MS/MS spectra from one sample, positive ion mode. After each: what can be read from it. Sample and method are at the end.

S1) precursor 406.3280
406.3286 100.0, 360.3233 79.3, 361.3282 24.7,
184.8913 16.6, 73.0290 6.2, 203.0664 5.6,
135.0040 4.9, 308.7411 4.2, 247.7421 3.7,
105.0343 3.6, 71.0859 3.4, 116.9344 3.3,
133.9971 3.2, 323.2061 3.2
Ion formula probably C23H45NNaO3+. This ion alone may not settle the call. Confidence 0.71. Eluted at 6.1 min.
Annotated peaks: m/z 71.0859 C5H11+; m/z 73.0290 C3H5O2+; m/z 105.0343 C7H5O+; m/z 360.3233 C22H43NNaO+ (CH2O2 lost); m/z 406.3286 precursor

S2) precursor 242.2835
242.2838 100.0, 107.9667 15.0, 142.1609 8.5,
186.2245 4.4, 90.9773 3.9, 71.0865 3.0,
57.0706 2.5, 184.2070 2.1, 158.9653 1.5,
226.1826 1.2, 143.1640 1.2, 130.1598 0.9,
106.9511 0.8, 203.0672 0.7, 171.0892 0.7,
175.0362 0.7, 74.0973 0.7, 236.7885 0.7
Ion formula C16H36N+; adduct and structure open. Eluted at 6.0 min.

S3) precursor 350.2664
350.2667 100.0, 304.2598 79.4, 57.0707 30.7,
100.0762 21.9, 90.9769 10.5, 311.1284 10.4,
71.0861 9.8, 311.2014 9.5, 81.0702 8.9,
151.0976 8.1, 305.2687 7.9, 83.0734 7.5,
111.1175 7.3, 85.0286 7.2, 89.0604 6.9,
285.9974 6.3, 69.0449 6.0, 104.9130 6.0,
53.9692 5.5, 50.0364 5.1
Ion formula probably C21H36NO3+. A better scan would help confirm this. Eluted at 6.1 min.

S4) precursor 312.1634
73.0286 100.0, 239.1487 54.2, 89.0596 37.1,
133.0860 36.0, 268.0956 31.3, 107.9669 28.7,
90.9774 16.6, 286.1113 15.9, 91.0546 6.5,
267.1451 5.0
Ion C12H26NO8+, likely [M+NH4]+ of C12H22O8; structure open. Confidence 0.82. Eluted at 6.1 min.
Annotated peaks: m/z 73.0286 C3H5O2+; m/z 89.0596 C4H9O2+; m/z 91.0546 C7H7+; m/z 133.0860 C6H13O3+ (C6H13NO5 lost); m/z 239.1487 C10H23O6+ (C2H3NO2 lost); m/z 267.1451 C11H23O7+ (CH3NO lost)
Structure candidates for C12H22O8 [M+NH4]+, most likely first: O=COCCOCCOCCOCCOCCOC=O (in silico), p=0.16; O=C(O)CCOCCOCCOCCOCCC(=O)O, p=0.05; none of these, p=0.79

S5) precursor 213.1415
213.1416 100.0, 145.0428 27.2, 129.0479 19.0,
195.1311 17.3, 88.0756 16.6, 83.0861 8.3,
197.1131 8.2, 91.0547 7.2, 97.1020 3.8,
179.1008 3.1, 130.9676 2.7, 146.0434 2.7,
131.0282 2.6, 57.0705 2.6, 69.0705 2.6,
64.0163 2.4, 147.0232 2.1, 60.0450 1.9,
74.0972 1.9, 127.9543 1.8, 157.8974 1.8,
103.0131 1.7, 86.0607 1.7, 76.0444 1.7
Losses from the precursor: H2O to 195.1311. Small ions: 97.1020 C7H13+, 83.0861 C6H11+, 74.0972 C4H12N+, 69.0705 C5H9+, 57.0705 C4H9+. Eluted at 6.1 min.

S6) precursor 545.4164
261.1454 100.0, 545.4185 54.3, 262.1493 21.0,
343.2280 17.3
Ion formula probably C32H58NaO5+. A better scan would help confirm this. Confidence 0.78. Eluted at 6.2 min.
Annotated peaks: m/z 261.1454 C14H22NaO3+; m/z 545.4185 precursor

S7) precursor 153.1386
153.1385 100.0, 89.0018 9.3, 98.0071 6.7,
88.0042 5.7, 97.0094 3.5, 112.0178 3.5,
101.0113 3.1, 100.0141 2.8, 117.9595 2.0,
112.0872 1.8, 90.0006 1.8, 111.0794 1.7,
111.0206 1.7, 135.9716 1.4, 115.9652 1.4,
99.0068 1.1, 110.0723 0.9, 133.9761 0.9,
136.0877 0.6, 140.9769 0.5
Ion formula C9H17N2+; adduct and structure open. This ion alone may not settle the call. Eluted at 6.1 min.

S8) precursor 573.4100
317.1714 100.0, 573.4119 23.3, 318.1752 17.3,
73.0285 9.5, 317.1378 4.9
Ion C33H58NaO6+, likely [M+Na]+ of C33H58O6; structure open. Confidence 0.88. Eluted at 6.0 min.
Annotated peaks: m/z 73.0285 C3H5O2+; m/z 317.1378 C16H22NaO5+; m/z 317.1714 C17H26NaO4+; m/z 573.4119 precursor

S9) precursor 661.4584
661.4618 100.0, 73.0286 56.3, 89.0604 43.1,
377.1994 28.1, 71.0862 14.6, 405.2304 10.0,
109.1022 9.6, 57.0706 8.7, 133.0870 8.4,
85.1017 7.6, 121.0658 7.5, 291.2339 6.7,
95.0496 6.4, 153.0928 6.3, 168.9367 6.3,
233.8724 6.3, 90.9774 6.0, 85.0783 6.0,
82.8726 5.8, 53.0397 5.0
Small ions: 121.0658 C8H9O+, 109.1022 C8H13+, 89.0604 C4H9O2+, 85.1017 C6H13+, 73.0286 C3H5O2+, 71.0862 C5H11+, 57.0706 C4H9+, 53.0397 C4H5+. Often a marker: 89.0604 (polyethylene glycol unit); isomers are possible. Eluted at 6.0 min.

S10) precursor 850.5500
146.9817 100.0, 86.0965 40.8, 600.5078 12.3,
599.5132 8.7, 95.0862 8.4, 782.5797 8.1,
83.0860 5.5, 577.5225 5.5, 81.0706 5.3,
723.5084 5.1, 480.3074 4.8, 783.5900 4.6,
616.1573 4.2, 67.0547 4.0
Ion formula probably C45H80NNaO10P+. What was isolated is the M+2 isotope of that ion. Confidence 0.52. Eluted at 6.0 min.

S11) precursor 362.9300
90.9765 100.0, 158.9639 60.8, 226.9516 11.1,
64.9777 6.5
Likely salt cluster ion: C2H9O10SNa6+. Confidence 0.97. Eluted at 6.2 min.

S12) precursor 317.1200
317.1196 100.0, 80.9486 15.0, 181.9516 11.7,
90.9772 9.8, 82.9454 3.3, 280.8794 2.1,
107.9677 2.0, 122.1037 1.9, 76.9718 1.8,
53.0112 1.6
Ion formula C12H22NaO8+; adduct and structure open. This ion alone may not settle the call. Eluted at 6.2 min.

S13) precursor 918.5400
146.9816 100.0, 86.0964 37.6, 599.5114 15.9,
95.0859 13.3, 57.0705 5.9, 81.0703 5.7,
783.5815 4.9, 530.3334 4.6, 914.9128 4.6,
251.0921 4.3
Small ions: 95.0859 C7H11+, 86.0964 C5H12N+, 81.0703 C6H9+, 57.0705 C4H9+. Often a marker: 86.0964 (leucine or isoleucine immonium); isomers are possible. Eluted at 6.1 min.

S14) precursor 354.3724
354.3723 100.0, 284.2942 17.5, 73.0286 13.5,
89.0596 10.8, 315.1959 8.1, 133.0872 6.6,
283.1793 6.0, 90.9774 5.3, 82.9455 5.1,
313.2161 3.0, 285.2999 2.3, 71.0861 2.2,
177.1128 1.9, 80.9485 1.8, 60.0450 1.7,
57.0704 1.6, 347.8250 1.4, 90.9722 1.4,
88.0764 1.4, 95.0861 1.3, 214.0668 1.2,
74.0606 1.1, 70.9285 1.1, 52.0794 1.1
Ion formula probably C23H48NO+. A better scan would help confirm this. Eluted at 6.1 min.

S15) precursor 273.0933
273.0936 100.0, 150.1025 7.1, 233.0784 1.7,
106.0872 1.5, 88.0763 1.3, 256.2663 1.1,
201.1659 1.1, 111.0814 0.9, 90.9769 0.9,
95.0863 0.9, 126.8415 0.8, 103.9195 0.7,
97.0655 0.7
Ion formula probably C10H18NaO7+. This ion alone may not settle the call. Confidence 0.67. Eluted at 6.1 min.
Annotated peaks: m/z 95.0863 C7H11+ (C3H7NaO7 lost); m/z 97.0655 C6H9O+ (C4H9NaO6 lost); m/z 111.0814 C7H11O+ (C3H7NaO6 lost); m/z 273.0936 precursor

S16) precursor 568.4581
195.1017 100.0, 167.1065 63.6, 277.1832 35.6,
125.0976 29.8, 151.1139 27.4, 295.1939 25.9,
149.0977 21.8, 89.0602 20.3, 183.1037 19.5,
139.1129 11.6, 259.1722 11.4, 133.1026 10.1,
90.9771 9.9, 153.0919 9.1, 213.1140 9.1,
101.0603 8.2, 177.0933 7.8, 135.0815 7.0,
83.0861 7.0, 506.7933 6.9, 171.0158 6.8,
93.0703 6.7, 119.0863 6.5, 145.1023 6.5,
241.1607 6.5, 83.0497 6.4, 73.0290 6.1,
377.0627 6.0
Ion formula C33H62NO6+; adduct and structure open. A better scan would help confirm this. Confidence 0.96. Eluted at 6.0 min.
Annotated peaks: m/z 73.0290 C3H5O2+; m/z 83.0497 C5H7O+; m/z 83.0861 C6H11+; m/z 93.0703 C7H9+; m/z 101.0603 C5H9O2+; m/z 119.0863 C9H11+; m/z 135.0815 C9H11O+; m/z 139.1129 C9H15O+; m/z 145.1023 C11H13+; m/z 153.0919 C9H13O2+; m/z 167.1065 C10H15O2+; m/z 195.1017 C11H15O3+

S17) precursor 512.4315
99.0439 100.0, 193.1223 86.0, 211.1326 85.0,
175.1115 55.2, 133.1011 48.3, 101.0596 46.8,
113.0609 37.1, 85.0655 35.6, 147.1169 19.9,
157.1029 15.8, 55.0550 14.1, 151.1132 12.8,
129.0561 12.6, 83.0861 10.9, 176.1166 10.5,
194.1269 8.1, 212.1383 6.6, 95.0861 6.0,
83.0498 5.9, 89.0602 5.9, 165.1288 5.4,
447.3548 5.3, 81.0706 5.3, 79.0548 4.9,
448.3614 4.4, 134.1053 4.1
Ion C30H58NO5+, likely [M+NH4]+ of C30H54O5; structure open. Confidence 0.77. Eluted at 6.1 min.
Annotated peaks: m/z 55.0550 C4H7+; m/z 79.0548 C6H7+; m/z 81.0706 C6H9+; m/z 83.0498 C5H7O+; m/z 83.0861 C6H11+; m/z 85.0655 C5H9O+; m/z 95.0861 C7H11+; m/z 99.0439 C5H7O2+; m/z 101.0596 C5H9O2+; m/z 113.0609 C6H9O2+; m/z 133.1011 C10H13+; m/z 147.1169 C11H15+; m/z 175.1115 C12H15O+; m/z 193.1223 C12H17O2+; m/z 211.1326 C12H19O3+

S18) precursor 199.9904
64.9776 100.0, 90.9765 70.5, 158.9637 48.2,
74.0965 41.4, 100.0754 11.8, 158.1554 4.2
Likely inorganic or metal-containing ion. Confidence 0.80. Eluted at 6.1 min.

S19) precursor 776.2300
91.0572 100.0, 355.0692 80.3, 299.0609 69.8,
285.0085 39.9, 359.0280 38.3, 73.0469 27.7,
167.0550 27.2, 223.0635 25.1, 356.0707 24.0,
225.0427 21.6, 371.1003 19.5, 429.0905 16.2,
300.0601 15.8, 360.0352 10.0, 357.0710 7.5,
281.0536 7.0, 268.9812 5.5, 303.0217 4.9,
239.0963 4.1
Likely siloxane background ion. Confidence 0.95. Eluted at 6.2 min.

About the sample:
Organism or sample type: Homo sapiens
MS platform: Q Exactive
Preparation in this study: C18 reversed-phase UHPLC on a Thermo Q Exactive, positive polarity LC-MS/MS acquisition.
Method: C18 RP-UHPLC, positive mode, Q Exactive
Material: feces
Project: ONR HumanStudy
